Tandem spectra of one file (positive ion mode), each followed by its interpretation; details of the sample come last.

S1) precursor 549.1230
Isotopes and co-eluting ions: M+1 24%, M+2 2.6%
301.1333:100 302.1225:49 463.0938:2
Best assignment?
Ion formula probably C25H25O14+. A better scan would help confirm this. Some main peaks are unassigned, so the spectrum may be mixed. Observed at 3097 s. CE 35.

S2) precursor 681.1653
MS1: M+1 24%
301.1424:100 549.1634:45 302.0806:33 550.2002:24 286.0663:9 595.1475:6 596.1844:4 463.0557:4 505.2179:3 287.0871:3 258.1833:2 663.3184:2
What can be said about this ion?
Ranked ion formulas (unconfirmed): C22H39N2O18P2+ 0.16. Observed at 3076 s. CE 35.

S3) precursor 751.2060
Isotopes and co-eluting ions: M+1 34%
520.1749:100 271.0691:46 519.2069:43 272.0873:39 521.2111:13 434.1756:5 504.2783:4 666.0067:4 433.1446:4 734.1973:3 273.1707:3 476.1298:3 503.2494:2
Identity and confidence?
Ranked ion formulas (unconfirmed): C28H40N4O18P+ 0.08. Observed at 3093 s. CE 35.

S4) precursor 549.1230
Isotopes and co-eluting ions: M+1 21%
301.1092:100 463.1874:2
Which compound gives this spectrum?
Ion formula probably C25H25O14+. A better scan would help confirm this. Observed at 3094 s. CE 35.

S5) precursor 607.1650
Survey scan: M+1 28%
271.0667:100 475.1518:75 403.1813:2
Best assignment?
Ion formula probably C28H31O15+. A better scan would help confirm this. (p = 0.71). Observed at 3091 s. CE 35.
Peaks:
271.0667: C8H15O10+

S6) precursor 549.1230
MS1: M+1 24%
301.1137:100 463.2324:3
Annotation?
Ion formula probably C25H25O14+. A better scan would help confirm this. Observed at 3092 s. CE 35.

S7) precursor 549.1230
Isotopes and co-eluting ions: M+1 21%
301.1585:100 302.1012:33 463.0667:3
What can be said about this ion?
Ion formula probably C25H25O14+. A better scan would help confirm this. (p = 0.86). Observed at 3095 s. CE 35.
Ranked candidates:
Peonidin 3-(6''-malonyl-glucoside), COc1cc(-c2[o+]c3cc(O)cc(O)c3cc2OC2OC(COC(=O)CC(=O)O)C(O)C(O)C2O)ccc1O as [M]+ 0.15
Chrysoeriol 7-O-(6''-malonyl-glucoside), COc1cc(-c2cc(=O)c3c(O)cc(OC4OC(COC(=O)CC(=O)O)C(O)C(O)C4O)cc3o2)ccc1O as [M+H]+ 0.06
COc1c(OC2OC(COC(=O)CC(=O)O)C(O)C(O)C2O)cc2oc(-c3ccc(O)cc3)cc(=O)c2c1O as [M+H]+ 0.05
Luteolin 4'-methyl ether 7-(6''-malonylglucoside), COc1ccc(-c2cc(=O)c3c(O)cc(OC4OC(COC(=O)CC(=O)O)C(O)C(O)C4O)cc3o2)cc1O as [M+H]+ 0.05
something else 0.69

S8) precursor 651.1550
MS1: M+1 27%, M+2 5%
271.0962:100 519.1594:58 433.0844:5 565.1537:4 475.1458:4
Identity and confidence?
The ion is C29H31O17+. A better scan would help confirm this. (p = 0.97). Observed at 3119 s. CE 35.
Peaks:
271.0962: C16H15O4+
433.0844: C13H21O16+
565.1537: C26H29O14+ (C3H2O3 lost)

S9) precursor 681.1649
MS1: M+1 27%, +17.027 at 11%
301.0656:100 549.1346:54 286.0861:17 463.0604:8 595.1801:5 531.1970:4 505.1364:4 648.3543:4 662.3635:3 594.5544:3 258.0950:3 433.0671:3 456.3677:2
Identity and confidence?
Likely formula C30H32O18 ([M+H]+, ion C30H33O18+). (p = 0.71). Observed at 3121 s. CE 35.
Ranked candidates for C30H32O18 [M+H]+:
Chrysoeriol 7-O-(6''-malonyl-apiosyl-glucoside), COc1cc(-c2cc(=O)c3c(O)cc(OC4OC(COC(=O)CC(=O)O)C(O)C(O)C4OC4OCC(O)(CO)C4O)cc3o2)ccc1O 0.15
something else 0.85

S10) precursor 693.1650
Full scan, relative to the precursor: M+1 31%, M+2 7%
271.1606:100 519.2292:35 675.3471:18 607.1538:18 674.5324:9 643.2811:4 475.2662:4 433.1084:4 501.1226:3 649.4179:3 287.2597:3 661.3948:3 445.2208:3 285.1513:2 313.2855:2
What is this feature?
Ranked ion formulas (unconfirmed): C23H39N2O18P2+ 0.12. Observed at 3089 s. CE 35.

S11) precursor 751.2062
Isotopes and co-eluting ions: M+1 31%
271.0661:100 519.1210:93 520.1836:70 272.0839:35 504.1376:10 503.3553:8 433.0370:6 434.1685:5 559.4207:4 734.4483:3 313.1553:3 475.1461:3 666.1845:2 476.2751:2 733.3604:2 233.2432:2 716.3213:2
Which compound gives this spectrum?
Ranked ion formulas (unconfirmed): C32H40NaO19+ 0.37; C28H40N4O18P+ 0.14. Observed at 3126 s. CE 35.

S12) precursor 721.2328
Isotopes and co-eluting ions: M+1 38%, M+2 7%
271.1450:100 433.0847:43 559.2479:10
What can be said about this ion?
Ranked ion formulas (unconfirmed): C45H38O7P+ 0.21. Observed at 3110 s. CE 35.

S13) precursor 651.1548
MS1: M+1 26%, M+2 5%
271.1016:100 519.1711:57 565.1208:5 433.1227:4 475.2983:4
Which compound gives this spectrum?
The ion is C29H31O17+. A better scan would help confirm this. (p = 0.98). Observed at 3115 s. CE 35.
Peaks:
271.1016: C9H19O9+
565.1208: C25H25O15+ (C4H6O2 lost)

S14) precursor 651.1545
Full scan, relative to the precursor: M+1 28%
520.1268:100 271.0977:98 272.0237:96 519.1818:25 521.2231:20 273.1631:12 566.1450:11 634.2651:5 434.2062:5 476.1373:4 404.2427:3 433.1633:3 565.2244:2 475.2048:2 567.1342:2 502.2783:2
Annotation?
The ion is C29H31O17+. A better scan would help confirm this. Observed at 3070 s. CE 35.

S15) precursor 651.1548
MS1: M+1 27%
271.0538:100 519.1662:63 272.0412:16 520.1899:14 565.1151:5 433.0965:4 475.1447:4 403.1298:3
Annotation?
The ion is C29H31O17+. A better scan would help confirm this. (p = 0.98). Observed at 3115 s. CE 35.

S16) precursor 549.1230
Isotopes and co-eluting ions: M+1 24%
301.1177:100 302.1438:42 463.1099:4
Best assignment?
Ion formula probably C25H25O14+. A better scan would help confirm this. Some main peaks are unassigned, so the spectrum may be mixed. Observed at 3094 s. CE 35.

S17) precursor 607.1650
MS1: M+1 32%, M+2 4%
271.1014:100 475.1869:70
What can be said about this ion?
Ion formula probably C28H31O15+. A better scan would help confirm this. (p = 0.71). Observed at 3093 s. CE 35.
Peaks:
271.1014: C9H19O9+

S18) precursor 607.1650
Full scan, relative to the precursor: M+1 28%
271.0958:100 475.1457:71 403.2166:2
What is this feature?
Ion formula probably C28H31O15+. (p = 0.72). Observed at 3094 s. CE 35.
Peaks:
271.0958: C16H15O4+
475.1457: C20H27O13+

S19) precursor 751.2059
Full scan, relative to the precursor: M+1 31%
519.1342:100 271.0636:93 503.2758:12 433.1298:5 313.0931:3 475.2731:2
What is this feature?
Ranked ion formulas (unconfirmed): C28H40N4O18P+ 0.24. Observed at 3124 s. CE 35.

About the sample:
Listed for the study as a whole: Petroselinum crispum, blank sample
Instrument: LTQ-FT (Thermo Fisher Scientific)
Sample metadata: treatment: cultivation shelf grown; cultivar: Paramount; tissue: shoot; organism: Petroselinum crispum
Title: LC-MS analysis of parsley
